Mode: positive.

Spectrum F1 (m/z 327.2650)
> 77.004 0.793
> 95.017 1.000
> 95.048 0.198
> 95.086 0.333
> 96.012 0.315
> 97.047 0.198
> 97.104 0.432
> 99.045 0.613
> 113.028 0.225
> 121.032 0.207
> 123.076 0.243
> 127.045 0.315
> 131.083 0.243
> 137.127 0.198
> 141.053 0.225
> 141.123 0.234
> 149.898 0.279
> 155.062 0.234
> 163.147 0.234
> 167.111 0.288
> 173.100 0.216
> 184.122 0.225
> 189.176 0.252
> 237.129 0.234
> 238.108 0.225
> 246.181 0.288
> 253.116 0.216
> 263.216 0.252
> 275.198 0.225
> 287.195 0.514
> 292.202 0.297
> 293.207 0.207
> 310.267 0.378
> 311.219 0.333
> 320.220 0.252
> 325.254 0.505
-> Fragments with one fitting formula: 163.147 C12H19+, 99.045 C5H7O2+, 95.086 C7H11+. Formula: undetermined. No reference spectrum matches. RT 328 s.

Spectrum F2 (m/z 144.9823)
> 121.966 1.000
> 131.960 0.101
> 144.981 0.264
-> Reads as inorganic or metal-containing ion. RT 337 s.

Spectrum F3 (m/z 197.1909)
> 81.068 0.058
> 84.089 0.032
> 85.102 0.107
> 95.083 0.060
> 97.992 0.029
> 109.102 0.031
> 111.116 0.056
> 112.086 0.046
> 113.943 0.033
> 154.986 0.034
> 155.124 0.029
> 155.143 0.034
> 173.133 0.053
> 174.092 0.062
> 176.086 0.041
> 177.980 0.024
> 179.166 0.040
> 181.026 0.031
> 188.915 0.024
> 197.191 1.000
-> Best ion formula, uncertain: C13H25O+. This scan alone may not settle the call. RT 331 s.

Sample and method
Instrument: maXis
Study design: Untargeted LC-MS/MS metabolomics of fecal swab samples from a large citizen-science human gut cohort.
This injection: run type: blank
Study: AmericanGut3K dataset
Keywords: Fecal
Repository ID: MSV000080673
